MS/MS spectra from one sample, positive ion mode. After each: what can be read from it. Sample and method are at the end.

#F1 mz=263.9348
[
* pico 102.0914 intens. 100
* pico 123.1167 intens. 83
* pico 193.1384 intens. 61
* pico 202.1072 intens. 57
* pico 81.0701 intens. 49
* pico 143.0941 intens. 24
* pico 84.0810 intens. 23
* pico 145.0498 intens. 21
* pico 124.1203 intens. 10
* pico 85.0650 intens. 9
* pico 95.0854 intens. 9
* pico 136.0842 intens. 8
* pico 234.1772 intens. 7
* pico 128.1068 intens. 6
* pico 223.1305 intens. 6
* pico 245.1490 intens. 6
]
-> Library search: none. No formula scored well. It comes off at 3.3 min.

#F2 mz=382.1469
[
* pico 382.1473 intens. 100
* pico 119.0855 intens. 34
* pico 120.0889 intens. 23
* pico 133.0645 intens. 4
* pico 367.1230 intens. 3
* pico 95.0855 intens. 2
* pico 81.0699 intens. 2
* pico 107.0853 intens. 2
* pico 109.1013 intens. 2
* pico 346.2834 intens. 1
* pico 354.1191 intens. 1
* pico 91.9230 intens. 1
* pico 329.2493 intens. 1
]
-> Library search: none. No formula scored well. Small ions: 119.0855 C9H11+, 109.1013 C8H13+, 107.0853 C8H11+, 95.0855 C7H11+, 81.0699 C6H9+. It comes off at 5.7 min.

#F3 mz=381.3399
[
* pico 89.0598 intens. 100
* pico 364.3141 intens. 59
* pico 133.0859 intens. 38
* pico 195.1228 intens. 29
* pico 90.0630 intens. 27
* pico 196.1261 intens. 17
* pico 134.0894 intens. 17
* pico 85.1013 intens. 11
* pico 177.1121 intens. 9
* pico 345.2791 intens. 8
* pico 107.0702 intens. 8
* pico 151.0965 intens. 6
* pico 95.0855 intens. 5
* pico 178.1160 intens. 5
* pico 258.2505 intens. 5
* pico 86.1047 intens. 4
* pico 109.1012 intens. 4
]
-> Tentatively 3,6,9,12-Tetraoxatetracosan-1-ol, CCCCCCCCCCCCOCCOCCOCCOCCO or a related isomer (C20H42O5, [M+NH4]+). What was isolated is the M+1 isotope of that ion. It comes off at 5.8 min.

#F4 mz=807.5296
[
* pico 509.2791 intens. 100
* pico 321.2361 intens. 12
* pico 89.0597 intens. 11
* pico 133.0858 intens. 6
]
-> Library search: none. No formula scored well. Small ions: 133.0858 C6H13O3+, 89.0597 C4H9O2+. It comes off at 5.9 min.

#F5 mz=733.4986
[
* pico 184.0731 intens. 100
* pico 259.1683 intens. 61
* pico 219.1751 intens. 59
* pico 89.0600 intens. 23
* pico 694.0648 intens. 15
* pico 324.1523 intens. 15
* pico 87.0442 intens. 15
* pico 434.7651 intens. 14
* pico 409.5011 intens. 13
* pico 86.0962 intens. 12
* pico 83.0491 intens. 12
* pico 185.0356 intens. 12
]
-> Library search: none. Tentative formulas, best first: C41H69N2O9+ 0.17. Small ions: 89.0600 C4H9O2+, 87.0442 C4H7O2+, 86.0962 C5H12N+, 83.0491 C5H7O+. It comes off at 6.9 min.

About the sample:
Sample origin: Homo sapiens
Instrument: Q Exactive
Study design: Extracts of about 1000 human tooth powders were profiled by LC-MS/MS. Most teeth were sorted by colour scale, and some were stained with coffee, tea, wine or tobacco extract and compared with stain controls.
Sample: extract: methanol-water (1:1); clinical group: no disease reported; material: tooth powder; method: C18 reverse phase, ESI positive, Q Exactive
Study: phase2 1000 teeth
